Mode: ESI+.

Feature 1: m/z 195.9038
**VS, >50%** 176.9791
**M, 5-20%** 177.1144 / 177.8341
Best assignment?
Likely inorganic or metal-containing ion. (p = 0.65). RT 139 s.

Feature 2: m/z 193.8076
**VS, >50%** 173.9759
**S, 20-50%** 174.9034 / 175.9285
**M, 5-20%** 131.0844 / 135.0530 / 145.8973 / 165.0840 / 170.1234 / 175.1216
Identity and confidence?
Likely inorganic or metal-containing ion. (p = 0.65). RT 71 s.

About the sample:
Organism or sample type: Fungi
Instrument: amaZon X
Preparation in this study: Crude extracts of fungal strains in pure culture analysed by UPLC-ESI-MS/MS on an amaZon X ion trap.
Material: crude extract of pure fungal culture
Setting: root endosphere isolate
Method: UPLC-ESI-MS/MS, amaZon X
Data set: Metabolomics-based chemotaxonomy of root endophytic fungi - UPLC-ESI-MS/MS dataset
Tags: Endophytes, Fungi
